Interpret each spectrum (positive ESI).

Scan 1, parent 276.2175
87.044; 100 <C4H7O2+ (loss of C10H23NO2)> / 88.047; 12 / 95.087; 28 / 139.108; 7 / 190.093; 9
205.103; 9 / 206.071; 9 / 221.148; 9 / 255.181; 8 / 276.218; 43 <C14H30NO4+ (precursor)>
Best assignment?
Best ion formula, uncertain: C14H30NO4+. This scan alone may not settle the call. RT 2.9 min.

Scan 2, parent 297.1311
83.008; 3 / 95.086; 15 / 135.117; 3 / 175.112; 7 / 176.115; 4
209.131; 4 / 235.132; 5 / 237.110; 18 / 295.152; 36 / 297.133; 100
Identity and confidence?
The ion is C13H22NaO6+. This scan alone may not settle the call. RT 2.9 min.

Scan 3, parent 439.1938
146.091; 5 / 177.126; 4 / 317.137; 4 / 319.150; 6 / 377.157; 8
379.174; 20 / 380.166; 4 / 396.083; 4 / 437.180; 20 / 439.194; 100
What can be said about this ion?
Best ion formula, uncertain: C20H32NaO9+. RT 3.0 min.

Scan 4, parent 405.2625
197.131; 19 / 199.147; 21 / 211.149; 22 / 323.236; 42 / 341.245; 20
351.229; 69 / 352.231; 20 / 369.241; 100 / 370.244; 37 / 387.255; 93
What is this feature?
Likely formula C24H36O5 ([M+H]+, ion C24H37O5+). RT 3.0 min.

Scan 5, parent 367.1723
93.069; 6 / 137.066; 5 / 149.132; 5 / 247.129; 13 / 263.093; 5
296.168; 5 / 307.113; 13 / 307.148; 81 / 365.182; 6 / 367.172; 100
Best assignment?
Best ion formula, uncertain: C17H28NaO7+. This scan alone may not settle the call. RT 3.0 min.

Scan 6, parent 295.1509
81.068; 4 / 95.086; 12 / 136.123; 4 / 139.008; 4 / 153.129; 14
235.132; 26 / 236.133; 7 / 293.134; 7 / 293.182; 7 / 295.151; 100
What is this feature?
The ion is C14H24NaO5+. This scan alone may not settle the call. RT 3.0 min.

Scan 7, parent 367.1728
123.079; 9 <C8H11O+> / 165.127; 15 <C11H17O+> / 195.042; 4 / 225.150; 7 / 247.131; 11 <C13H20NaO3+ (loss of C4H8O4)>
307.154; 42 <C17H23O5+ (loss of H5NaO2)> / 308.154; 6 / 349.225; 4 / 365.231; 6 / 367.172; 100 <C17H28NaO7+ (precursor)>
Annotation?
Best ion formula, uncertain: C17H28NaO7+. RT 3.0 min.

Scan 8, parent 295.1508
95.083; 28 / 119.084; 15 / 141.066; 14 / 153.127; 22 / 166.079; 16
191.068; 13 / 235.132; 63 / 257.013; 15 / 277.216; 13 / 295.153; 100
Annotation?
The ion is C14H24NaO5+. This scan alone may not settle the call. RT 3.0 min.

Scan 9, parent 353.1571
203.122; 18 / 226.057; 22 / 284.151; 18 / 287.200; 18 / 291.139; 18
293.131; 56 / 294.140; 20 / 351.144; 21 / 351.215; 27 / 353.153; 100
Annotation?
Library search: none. Formula: undetermined. RT 3.0 min.

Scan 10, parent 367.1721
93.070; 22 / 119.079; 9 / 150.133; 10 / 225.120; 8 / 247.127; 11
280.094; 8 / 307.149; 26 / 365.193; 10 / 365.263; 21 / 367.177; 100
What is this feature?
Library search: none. Formula: undetermined. Small ions: 93.070 C7H9+. RT 3.0 min.

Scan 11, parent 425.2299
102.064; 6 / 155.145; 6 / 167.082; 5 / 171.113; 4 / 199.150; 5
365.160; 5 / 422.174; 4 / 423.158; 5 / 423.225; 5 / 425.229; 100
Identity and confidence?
The ion is C24H34NaO5+. This scan alone may not settle the call. RT 3.0 min.

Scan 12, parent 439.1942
119.087; 8 / 131.086; 5 <C10H11+> / 177.127; 10 <C12H17O+> / 297.173; 4 / 319.151; 5 <C16H24NaO5+ (loss of C4H8O4)>
377.160; 4 / 379.176; 30 <C20H27O7+ (loss of H5NaO2)> / 380.168; 5 / 437.183; 10 / 439.196; 100 <C20H32NaO9+ (precursor)>
What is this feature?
Best ion formula, uncertain: C20H32NaO9+. This scan alone may not settle the call. RT 3.0 min.

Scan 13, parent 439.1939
135.117; 6 <C10H15+> / 177.128; 16 <C12H17O+> / 178.129; 6 / 199.112; 6 <C14H15O+> / 200.112; 4
319.149; 6 / 377.157; 10 <C18H26NaO7+ (loss of C2H6O2)> / 379.171; 28 <C18H28NaO7+ (loss of C2H4O2)> / 437.244; 5 / 439.194; 100 <C20H32NaO9+ (precursor)>
What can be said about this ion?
Best ion formula, uncertain: C20H32NaO9+. RT 3.0 min.

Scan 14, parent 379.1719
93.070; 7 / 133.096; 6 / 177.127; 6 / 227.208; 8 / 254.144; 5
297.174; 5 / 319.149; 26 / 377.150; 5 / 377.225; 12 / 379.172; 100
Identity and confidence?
The ion is C18H28NaO7+. This scan alone may not settle the call. RT 3.1 min.

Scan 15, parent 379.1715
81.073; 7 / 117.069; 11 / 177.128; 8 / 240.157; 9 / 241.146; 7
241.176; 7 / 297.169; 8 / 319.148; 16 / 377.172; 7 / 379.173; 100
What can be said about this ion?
The ion is C18H28NaO7+. This scan alone may not settle the call. RT 3.1 min.

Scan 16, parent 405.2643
145.102; 14 <C11H13+> / 159.116; 13 <C12H15+> / 183.120; 12 / 243.137; 17 <C16H19O2+ (loss of C8H18O3)> / 323.239; 12
351.234; 27 / 369.241; 100 <C24H33O3+ (loss of 2 H2O)> / 370.248; 22 <C24H34O3+•> / 387.254; 30 <C24H35O4+ (loss of H2O)> / 388.261; 11 <C24H36O4+•>
Annotation?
Likely formula C24H36O5 ([M+H]+, ion C24H37O5+). Class: Steroids and steroid derivatives. RT 3.1 min.
Ranked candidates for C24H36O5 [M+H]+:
  0.19 7beta-hydroxy-3,12-dioxo-5beta-cholan-24-oate, CC(CCC(=O)O)C1CCC2C3C(O)CC4CC(=O)CCC4(C)C3CC(=O)C12C
  0.05 3alpha-Hydroxy-1,7-dioxo-5beta-cholan-24-oic Acid, CC(CCC(=O)O)C1CCC2C3C(=O)CC4CC(O)CC(=O)C4(C)C3CCC12C
  0.05 6,7-diketolithocholic acid, CC(CCC(=O)O)C1CCC2C3C(=O)C(=O)C4CC(O)CCC4(C)C3CCC12C
  0.03 2beta,3beta-Dihydroxy-6-oxo-5alpha-chol-7-en-24-oic acid, CC(CCC(=O)O)C1CCC2C3=CC(=O)C4CC(O)C(O)CC4(C)C3CCC21C
  0.68 not listed

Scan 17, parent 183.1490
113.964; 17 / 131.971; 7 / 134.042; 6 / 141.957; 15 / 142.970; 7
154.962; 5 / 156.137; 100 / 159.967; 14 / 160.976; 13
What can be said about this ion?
The ion is C10H19N2O+. This scan alone may not settle the call. RT 3.1 min.

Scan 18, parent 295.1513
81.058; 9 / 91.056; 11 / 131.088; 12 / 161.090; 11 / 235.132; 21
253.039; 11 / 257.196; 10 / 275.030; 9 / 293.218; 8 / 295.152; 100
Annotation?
Best ion formula, uncertain: C14H24NaO5+. This scan alone may not settle the call. RT 3.1 min.

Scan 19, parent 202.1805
90.053; 1 / 156.174; 4 <C10H22N+ (loss of CH2O2)> / 174.185; 29 <C10H24NO+ (loss of CO)> / 175.188; 2 / 184.168; 13
202.180; 100 <C11H24NO2+ (precursor)>
What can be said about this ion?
Likely formula C11H23NO2 ([M+H]+, ion C11H24NO2+). This scan alone may not settle the call. RT 3.1 min.

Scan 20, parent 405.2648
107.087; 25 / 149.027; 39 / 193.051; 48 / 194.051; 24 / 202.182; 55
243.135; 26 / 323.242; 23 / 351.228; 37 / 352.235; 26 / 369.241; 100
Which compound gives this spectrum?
The ion is C24H37O5+. Much of the strong signal is not assigned to this ion. RT 3.1 min.

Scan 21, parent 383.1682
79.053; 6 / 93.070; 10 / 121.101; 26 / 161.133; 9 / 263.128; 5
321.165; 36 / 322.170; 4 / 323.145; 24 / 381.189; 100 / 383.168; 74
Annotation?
Likely formula C17H28O8 ([M+Na]+, ion C17H28NaO8+). RT 3.1 min.

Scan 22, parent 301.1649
79.054; 48 <C6H7+> / 81.069; 19 <C6H9+> / 85.067; 19 / 93.069; 66 <C7H9+> / 95.084; 13
121.102; 100 <C9H13+ (loss of C6H12O6)> / 135.114; 15 / 161.133; 46 <C12H17+ (loss of C3H8O6)> / 179.139; 15 / 299.183; 17
Annotation?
Likely formula C15H24O6 ([M+H]+, ion C15H25O6+). RT 3.1 min.

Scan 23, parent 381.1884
125.100; 2 / 161.132; 3 <C12H17+> / 237.142; 2 / 261.145; 5 <C14H22NaO3+ (loss of C4H8O4)> / 263.126; 2
319.150; 6 <C16H24NaO5+ (loss of C2H6O2)> / 321.165; 23 <C16H26NaO5+ (loss of C2H4O2)> / 323.147; 6 / 379.169; 10 / 381.188; 100 <C18H30NaO7+ (precursor)>
What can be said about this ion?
Best ion formula, uncertain: C18H30NaO7+. RT 3.1 min.

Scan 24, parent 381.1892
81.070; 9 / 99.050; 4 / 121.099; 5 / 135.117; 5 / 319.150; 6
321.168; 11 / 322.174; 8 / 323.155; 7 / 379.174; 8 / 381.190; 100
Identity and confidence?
The ion is C18H30NaO7+. This scan alone may not settle the call. RT 3.2 min.

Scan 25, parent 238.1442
93.067; 4 / 107.052; 4 / 134.978; 3 / 135.115; 10 / 136.113; 9 <C9H14N+ (loss of C4H6O3)>
148.077; 13 / 150.094; 3 / 178.122; 67 <C11H16NO+ (loss of C2H4O2)> / 179.134; 5 / 238.144; 100 <C13H20NO3+ (precursor)>
Identity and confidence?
Likely formula C13H19NO3 ([M+H]+, ion C13H20NO3+). This scan alone may not settle the call. RT 3.2 min.

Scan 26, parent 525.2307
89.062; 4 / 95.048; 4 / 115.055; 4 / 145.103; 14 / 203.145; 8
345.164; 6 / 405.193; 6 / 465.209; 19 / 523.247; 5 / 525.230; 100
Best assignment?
Best ion formula, uncertain: C24H38NaO11+. This scan alone may not settle the call. RT 3.2 min.

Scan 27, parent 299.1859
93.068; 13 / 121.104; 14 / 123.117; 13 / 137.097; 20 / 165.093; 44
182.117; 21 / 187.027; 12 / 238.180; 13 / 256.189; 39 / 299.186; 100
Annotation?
Best ion formula, uncertain: C16H27O5+. This scan alone may not settle the call. RT 3.2 min.

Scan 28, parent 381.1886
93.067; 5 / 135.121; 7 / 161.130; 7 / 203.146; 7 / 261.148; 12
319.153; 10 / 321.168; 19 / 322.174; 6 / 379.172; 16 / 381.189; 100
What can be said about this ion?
Best ion formula, uncertain: C18H30NaO7+. RT 3.2 min.

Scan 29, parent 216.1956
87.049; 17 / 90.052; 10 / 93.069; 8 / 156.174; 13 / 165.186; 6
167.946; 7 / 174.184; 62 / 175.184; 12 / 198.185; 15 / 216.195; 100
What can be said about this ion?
The ion is C12H26NO2+. This scan alone may not settle the call. RT 3.2 min.

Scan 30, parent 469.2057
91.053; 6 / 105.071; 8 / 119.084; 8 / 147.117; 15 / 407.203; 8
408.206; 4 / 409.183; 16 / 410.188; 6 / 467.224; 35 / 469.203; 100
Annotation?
Best ion formula, uncertain: C21H34NaO10+. This scan alone may not settle the call. RT 3.2 min.

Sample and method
Source: Homo sapiens
MS platform: maXis
Run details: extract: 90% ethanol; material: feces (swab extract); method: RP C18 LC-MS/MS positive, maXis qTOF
Project: AMG 500 antibiotics 09222016
MassIVE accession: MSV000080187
